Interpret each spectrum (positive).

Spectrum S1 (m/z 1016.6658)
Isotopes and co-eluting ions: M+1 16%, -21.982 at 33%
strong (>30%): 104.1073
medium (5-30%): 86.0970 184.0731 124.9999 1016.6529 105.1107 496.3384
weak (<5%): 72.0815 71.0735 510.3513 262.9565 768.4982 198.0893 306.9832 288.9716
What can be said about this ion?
Low-mass fragments fit 104.1073 C5H14NO+, 86.0970 C5H12N+. Observed at 1.3 min. Collision energy 40.

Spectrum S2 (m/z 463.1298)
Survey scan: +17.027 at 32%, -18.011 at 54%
strong (>30%): 225.0425 299.0616 [C16H13NO3S+•] 223.0638
medium (5-30%): 59.0612 [C2H7N2+] 88.1127 [C5H14N+] 331.3826 91.0581 [C4H11S+] 355.0710 73.0477 283.0307 171.0575 196.1214 446.2525 140.0338
What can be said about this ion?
Tentative composition C23H22F3N2O3S+. Observed at 1.4 min. Collision energy 40.

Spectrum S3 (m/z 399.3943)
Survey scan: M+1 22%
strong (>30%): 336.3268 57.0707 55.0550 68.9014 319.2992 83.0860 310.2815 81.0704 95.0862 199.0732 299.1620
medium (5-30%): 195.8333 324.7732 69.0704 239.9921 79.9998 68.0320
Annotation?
Low-mass fragments fit 95.0862 C7H11+, 83.0860 C6H11+, 81.0704 C6H9+, 69.0704 C5H9+, 57.0707 C4H9+, 55.0550 C4H7+. Tentative formulas, best first: C24H51N2O2+ (score 0.40, explains 51%). Observed at 1.4 min. Collision energy 40.

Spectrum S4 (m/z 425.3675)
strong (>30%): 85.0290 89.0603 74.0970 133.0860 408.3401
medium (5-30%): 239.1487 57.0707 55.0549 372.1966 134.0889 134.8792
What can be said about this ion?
Tentative composition C22H50NO6+. The selected precursor is its M+1 isotope peak. Observed at 1.4 min. Collision energy 40.

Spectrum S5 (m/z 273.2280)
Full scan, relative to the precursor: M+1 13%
strong (>30%): 84.0813 [C5H10N+ (C8H19N3O2 lost)] 185.1283 [C9H17N2O2+ (C4H12N2 lost)] 116.0707 [C5H10NO2+ (C8H19N3 lost)] 273.2268 [C13H29N4O2+ precursor]
medium (5-30%): 112.1124 [C7H14N+ (C6H15N3O2 lost)] 88.0397 [C3H6NO2+ (C10H23N3 lost)] 98.0967 [C6H12N+ (C7H17N3O2 lost)] 110.0966 [C7H12N+ (C6H17N3O2 lost)] 130.0863 [C6H12NO2+ (C7H17N3 lost)] 187.1441 [C9H19N2O2+ (C4H10N2 lost)] 141.1384 [C8H17N2+ (C5H12N2O2 lost)] 129.1387 [C7H17N2+ (C6H12N2O2 lost)] 102.0547 [C4H8NO2+ (C9H21N3 lost)] 72.0815 [C4H10N+]
weak (<5%): 70.0659 [C4H8N+] 59.9308
Best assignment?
C13H29N4O2+; most likely C13H28N4O2 as [M+H]+. No structure assigned. Observed at 1.5 min. Collision energy 40.

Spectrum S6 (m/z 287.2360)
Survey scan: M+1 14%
strong (>30%): 287.2361 [C20H31O+ precursor]
medium (5-30%): 109.1014 [C8H13+ (C12H18O lost)] 121.1013 [C9H13+ (C11H18O lost)]
weak (<5%): 163.1114 [C11H15O+ (C9H16 lost)] 105.0702 [C8H9+ (C12H22O lost)] 93.0704 [C7H9+ (C13H22O lost)] 165.1262 129.9521 69.0703 [C5H9+] 65.0321 65.9013 60.0088
Best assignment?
Tentative composition C20H31O+. Observed at 1.8 min. Collision energy 40.
Possible structures (probability): C=CC1(C)CCC2C(=CC(=O)C3C(C)(C)CCCC23C)C1 as [M+H]+ 17%; C=CC1(C)C=C2C(=O)CC3C(C)(C)CCCC3(C)C2CC1 as [M+H]+ 5%; sartone A, CC1=CC(=O)CC(C)=CCCC(C)(O)C=CC(C(C)C)CC1 as [M+H-H2O]+ 3%; other 75%

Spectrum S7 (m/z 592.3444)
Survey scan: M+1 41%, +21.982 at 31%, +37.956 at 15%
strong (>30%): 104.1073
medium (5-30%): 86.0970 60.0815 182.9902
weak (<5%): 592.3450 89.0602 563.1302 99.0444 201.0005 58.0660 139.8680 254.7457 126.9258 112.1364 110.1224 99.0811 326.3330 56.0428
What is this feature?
Low-mass fragments fit 104.1073 C5H14NO+, 86.0970 C5H12N+, 60.0815 C3H10N+. Observed at 1.8 min. Collision energy 40.

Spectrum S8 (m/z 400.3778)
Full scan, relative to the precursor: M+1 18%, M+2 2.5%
strong (>30%): 311.2936 [C20H39O2+ (C4H11NO lost)] 400.3792 [C24H50NO3+ precursor]
medium (5-30%): 85.0289 [C4H5O2+] 57.0708 [C4H9+] 71.0862 [C5H11+]
weak (<5%): 88.1125 [C5H14N+] 95.0860 73.0290 81.0704 69.0705 55.0551 85.1018 60.0815 67.0550 97.1016
Identity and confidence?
C24H50NO3+; most likely C24H50NO3 as [M]+. No structure assigned. Observed at 1.9 min. Collision energy 40.
Possible structures for C24H50NO3 [M]+ (probability): 2-hydroxyethyl-dimethyl-(2-octadecanoyloxyethyl)azanium, CCCCCCCCCCCCCCCCCC(=O)OCC[N+](C)(C)CCO 49%; other 51%

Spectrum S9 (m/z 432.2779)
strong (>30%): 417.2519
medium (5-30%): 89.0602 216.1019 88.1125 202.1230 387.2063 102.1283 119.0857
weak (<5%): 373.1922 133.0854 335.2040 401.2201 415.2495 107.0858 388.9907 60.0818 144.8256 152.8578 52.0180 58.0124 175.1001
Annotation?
Low-mass fragments fit 119.0857 C9H11+, 102.1283 C6H16N+, 89.0602 C4H9O2+, 88.1125 C5H14N+. Observed at 2.3 min. Collision energy 40.

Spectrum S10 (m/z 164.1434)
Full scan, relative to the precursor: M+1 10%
strong (>30%): 164.1431 [C11H18N+ precursor]
medium (5-30%): 149.1196 [C10H15N+•] 135.1042 [C9H13N+•]
weak (<5%): 106.0371 119.0852 [C9H11+ (C2H7N lost)] 148.1107 120.1023 73.0713 113.9633 105.0342 51.9577
Annotation?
Tentative composition C11H18N+. Another ion of the same compound would help confirm this. Observed at 2.3 min. Collision energy 40.

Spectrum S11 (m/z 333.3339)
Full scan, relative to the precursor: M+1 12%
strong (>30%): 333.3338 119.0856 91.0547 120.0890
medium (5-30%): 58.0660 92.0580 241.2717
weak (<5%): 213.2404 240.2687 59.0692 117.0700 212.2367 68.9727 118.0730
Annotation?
Tentative composition C23H42N+. The selected precursor is its M+1 isotope peak. Observed at 2.4 min. Collision energy 40.

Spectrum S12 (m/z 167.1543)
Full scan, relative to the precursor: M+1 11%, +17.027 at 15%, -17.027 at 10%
strong (>30%): 167.1540 [C10H19N2+ precursor]
medium (5-30%): 84.9602 125.1073 [C7H13N2+ (C3H6 lost)] 139.1228 [C8H15N2+ (C2H4 lost)] 125.0710
weak (<5%): 102.9705 126.1278 [C8H16N+ (C2H3N lost)] 138.1144 98.0969 [C6H12N+ (C4H7N lost)] 123.0919 [C7H11N2+ (C3H8 lost)] 70.0658 [C4H8N+ (C6H11N lost)] 124.1120 [C8H14N+ (C2H5N lost)] 122.0964 [C8H12N+ (C2H7N lost)] 98.0602 111.0918 [C6H11N2+ (C4H8 lost)] 149.0228 124.0995 152.1308 125.9861 97.0763 [C5H9N2+ (C5H10 lost)] 143.9960 137.1068
Best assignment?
Ion formula C10H19N2+; adduct and structure open. Observed at 2.5 min. Collision energy 40.

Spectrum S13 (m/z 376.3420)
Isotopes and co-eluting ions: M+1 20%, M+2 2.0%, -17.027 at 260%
strong (>30%): 60.0815 341.3054 [C21H41O3+ (H2O + NH3 lost)] 88.1126 57.0708 [C4H9+] 95.0861 [C7H11+] 81.0703 [C6H9+] 71.0863 [C5H11+] 87.0446 [C4H7O2+] 90.1216
medium (5-30%): 129.9747
What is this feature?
Tentative composition C21H46NO4+. Observed at 3.0 min. Collision energy 40.

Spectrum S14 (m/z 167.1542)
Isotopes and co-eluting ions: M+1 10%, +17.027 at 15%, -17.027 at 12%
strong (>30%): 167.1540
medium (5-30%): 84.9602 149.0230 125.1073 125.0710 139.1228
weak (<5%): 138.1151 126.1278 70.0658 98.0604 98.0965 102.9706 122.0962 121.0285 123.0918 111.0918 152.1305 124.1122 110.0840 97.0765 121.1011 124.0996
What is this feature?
Tentative composition C10H19N2+. Observed at 3.0 min. Collision energy 40.

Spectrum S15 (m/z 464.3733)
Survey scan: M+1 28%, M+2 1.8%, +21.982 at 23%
strong (>30%): 74.0971 [C4H12N+]
medium (5-30%): 88.1125 [C5H14N+] 57.0707 [C4H9+] 171.1379 [C10H19O2+] 60.0816 [C3H10N+] 86.0974 [C5H12N+] 184.0735 125.0003 102.1278 [C6H16N+]
weak (<5%): 200.8308 349.1783 191.8215
Identity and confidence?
Tentative composition C28H50NO4+. Observed at 3.0 min. Collision energy 40.

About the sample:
Species: Mus musculus
MS platform: Thermo Q Exactive Plus Orbitrap
Material: heart
Method: positive ion mode, reversed phase C18
Genotype: Fgf21 floxed control (wild type)
Treatment: transverse aortic constriction
Time: 2 weeks post-surgery
Sample: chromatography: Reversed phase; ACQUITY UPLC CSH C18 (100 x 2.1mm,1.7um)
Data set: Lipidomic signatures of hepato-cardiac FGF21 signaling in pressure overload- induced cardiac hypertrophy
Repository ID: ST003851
